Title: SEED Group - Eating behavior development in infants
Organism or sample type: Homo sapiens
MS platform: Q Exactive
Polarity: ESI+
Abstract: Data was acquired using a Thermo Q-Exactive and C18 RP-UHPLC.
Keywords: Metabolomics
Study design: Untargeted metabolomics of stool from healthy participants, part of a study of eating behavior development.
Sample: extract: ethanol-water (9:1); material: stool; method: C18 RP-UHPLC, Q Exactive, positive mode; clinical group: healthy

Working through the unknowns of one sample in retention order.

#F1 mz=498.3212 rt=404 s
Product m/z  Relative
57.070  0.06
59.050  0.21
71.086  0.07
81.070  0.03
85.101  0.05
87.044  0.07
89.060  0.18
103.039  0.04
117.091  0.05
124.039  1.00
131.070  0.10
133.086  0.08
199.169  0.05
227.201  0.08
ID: Formula candidates: C30H44NO5+, score 0.84. Assuming C30H44NO5+: assigned ions: 227.201 C14H27O2+, 199.169 C12H23O2+, 131.070 C6H11O3+, 124.039 C6H6NO2+, 117.091 C6H13O2+, 103.039 C4H7O3+, 87.044 C4H7O2+, 85.101 C6H13+, 71.086 C5H11+, 59.050 C3H7O+, 57.070 C4H9+. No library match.

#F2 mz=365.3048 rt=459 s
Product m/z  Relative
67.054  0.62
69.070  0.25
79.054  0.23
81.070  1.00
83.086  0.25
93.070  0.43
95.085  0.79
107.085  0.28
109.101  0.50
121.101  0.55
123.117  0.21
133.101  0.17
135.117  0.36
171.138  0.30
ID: Tentatively the lipid MG 20:2 (C23H42O4, [M+H-H2O]+). Estimated probability 0.68.
Fragment ions: m/z 67.054 C5H7+ | m/z 69.070 C5H9+ | m/z 79.054 C6H7+ | m/z 81.070 C6H9+ | m/z 83.086 C6H11+ | m/z 93.070 C7H9+ | m/z 95.085 C7H11+ | m/z 107.085 C8H11+ | m/z 109.101 C8H13+ | m/z 121.101 C9H13+ | m/z 123.117 C9H15+ | m/z 135.117 C10H15+ | m/z 171.138 C10H19O2+ (loss of C13H22O)

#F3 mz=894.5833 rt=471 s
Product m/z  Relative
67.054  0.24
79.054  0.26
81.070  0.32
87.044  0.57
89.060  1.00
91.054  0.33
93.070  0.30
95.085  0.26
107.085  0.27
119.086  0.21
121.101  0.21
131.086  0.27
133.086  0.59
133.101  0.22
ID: Low-mass fragments fit 131.086 C10H11+, 121.101 C9H13+, 119.086 C9H11+, 107.085 C8H11+, 95.085 C7H11+, 93.070 C7H9+, 91.054 C7H7+, 89.060 C4H9O2+, 87.044 C4H7O2+, 81.070 C6H9+, 79.054 C6H7+, 67.054 C5H7+. No confident formula. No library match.
